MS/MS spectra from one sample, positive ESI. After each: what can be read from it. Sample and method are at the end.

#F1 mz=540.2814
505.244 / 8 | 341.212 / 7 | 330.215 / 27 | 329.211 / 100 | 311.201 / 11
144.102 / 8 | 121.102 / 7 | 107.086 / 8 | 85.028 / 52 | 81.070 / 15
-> By mass alone: 144.102 C7H14NO2+, 121.102 C9H13+, 107.086 C8H11+, 85.028 C4H5O2+, 81.070 C6H9+. Ranked ion formulas (unconfirmed): C27H42NO10+ 0.37. RT 4.1 min.

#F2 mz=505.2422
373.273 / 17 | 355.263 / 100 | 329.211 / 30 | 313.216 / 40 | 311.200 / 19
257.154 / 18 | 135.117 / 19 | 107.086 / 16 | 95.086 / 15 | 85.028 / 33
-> Mass differences fit C6H8O6 to 329.211. By mass alone: 135.117 C10H15+, 107.086 C8H11+, 95.086 C7H11+, 85.028 C4H5O2+. RT 4.1 min.

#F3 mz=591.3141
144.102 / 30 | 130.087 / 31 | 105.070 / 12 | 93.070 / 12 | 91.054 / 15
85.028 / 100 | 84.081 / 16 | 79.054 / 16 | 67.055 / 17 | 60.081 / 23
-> By mass alone: 144.102 C7H14NO2+, 130.087 C6H12NO2+, 105.070 C8H9+, 93.070 C7H9+, 91.054 C7H7+, 85.028 C4H5O2+, 84.081 C5H10N+, 79.054 C6H7+, 67.055 C5H7+, 60.081 C3H10N+. Often a marker: 91.054 (benzyl or tropylium), 85.028 (the acylcarnitine marker), 84.081 (lysine or pipecolate immonium); isomers are possible. RT 4.3 min.

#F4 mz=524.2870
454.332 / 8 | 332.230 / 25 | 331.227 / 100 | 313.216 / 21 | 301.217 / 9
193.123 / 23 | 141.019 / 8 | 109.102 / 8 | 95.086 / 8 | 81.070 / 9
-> Tentative composition C27H42NO9+. This scan alone may not settle the call. (p = 0.57). RT 4.7 min.
Fragment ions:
  m/z 81.070 C6H9+
  m/z 95.086 C7H11+
  m/z 109.102 C8H13+
  m/z 141.019 C6H5O4+
  m/z 193.123 C12H17O2+
  m/z 301.217 C20H29O2+
  m/z 313.216 C21H29O2+
  m/z 331.227 C21H31O3+

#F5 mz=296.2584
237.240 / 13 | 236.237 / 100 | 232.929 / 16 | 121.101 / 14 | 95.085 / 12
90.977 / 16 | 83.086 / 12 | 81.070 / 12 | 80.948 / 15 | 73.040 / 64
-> Likely the lipid Cer 18:1;O2 (C18H35NO3, [M+H-H2O]+). (p = 0.75). RT 5.2 min.
Fragment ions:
  m/z 81.070 C6H9+
  m/z 83.086 C6H11+
  m/z 95.085 C7H11+
  m/z 121.101 C9H13+
  m/z 236.237 C16H30N+ (loss of C2H4O2)

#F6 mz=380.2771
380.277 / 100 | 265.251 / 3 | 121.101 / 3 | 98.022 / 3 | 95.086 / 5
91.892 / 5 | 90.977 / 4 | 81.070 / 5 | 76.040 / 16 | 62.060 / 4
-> [M+Na]+ of C20H39NO4; a weak lead is 2-(12-hydroxyoctadecanoylamino)acetic acid, CCCCCCC(O)CCCCCCCCCCC(=O)NCC(=O)O or something close to it. Likely class: Carboxylic acids and derivatives. Another ion of the same compound would help confirm this. (p = 0.52). RT 5.3 min.
Fragment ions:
  m/z 62.060 C2H8NO+
  m/z 76.040 C2H6NO2+
  m/z 81.070 C6H9+
  m/z 95.086 C7H11+
  m/z 98.022 C2H5NNaO2+
  m/z 121.101 C9H13+
  m/z 265.251 C16H34NaO+
  m/z 380.277 C20H39NNaO4+ precursor

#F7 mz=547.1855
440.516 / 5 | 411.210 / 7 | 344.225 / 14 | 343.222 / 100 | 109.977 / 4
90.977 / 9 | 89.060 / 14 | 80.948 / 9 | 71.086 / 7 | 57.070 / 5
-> By mass alone: 89.060 C4H9O2+, 71.086 C5H11+. RT 5.6 min.

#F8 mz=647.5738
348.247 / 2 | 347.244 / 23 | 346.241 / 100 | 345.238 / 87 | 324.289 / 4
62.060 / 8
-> Tentative composition C40H75N2O4+. RT 5.9 min.

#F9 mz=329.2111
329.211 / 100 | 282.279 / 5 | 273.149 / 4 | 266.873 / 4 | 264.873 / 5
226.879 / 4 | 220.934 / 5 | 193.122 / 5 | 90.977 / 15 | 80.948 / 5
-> Mass differences fit C4H8 to 273.149. RT 6.1 min.

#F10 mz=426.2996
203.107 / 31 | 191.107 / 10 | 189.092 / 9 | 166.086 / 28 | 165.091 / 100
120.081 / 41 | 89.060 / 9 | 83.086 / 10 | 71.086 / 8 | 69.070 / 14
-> Ranked ion formulas (unconfirmed): C27H40NO3+ 0.77. The first would be C27H39NO3 as [M+H]+. Assuming C27H40NO3+: peaks explained: 203.107 C13H15O2+, 191.107 C12H15O2+, 189.092 C12H13O2+, 166.086 C9H12NO2+, 165.091 C10H13O2+, 120.081 C8H10N+, 83.086 C6H11+, 71.086 C5H11+, 69.070 C5H9+. RT 6.4 min.

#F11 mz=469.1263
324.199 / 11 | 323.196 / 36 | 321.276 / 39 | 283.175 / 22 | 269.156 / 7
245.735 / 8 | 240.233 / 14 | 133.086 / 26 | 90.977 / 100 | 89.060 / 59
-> By mass alone: 133.086 C6H13O3+, 89.060 C4H9O2+. Often a marker: 133.086 (polyethylene glycol unit), 89.060 (polyethylene glycol unit); isomers are possible. RT 6.4 min.

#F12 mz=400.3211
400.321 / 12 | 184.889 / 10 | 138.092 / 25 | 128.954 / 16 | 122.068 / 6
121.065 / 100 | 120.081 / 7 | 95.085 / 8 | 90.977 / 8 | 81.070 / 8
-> Likely formula C26H41NO2 ([M+H]+, ion C26H42NO2+). Likely class: Phenols. (p = 0.75). RT 6.5 min.
Fragment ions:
  m/z 81.070 C6H9+
  m/z 95.085 C7H11+
  m/z 120.081 C8H10N+
  m/z 121.065 C8H9O+
  m/z 138.092 C8H12NO+
  m/z 400.321 C26H42NO2+ precursor

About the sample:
Organism or sample type: Homo sapiens
Acquired on: Q Exactive
Preparation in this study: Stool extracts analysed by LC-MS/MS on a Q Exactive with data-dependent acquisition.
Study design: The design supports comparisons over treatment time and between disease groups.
Run details: clinical group: inflammatory bowel disease; time: week 0; material: feces
Data set: Untargeted Metabolomics Samples UCSD
Tags: untargeted metabolomics, LCMS
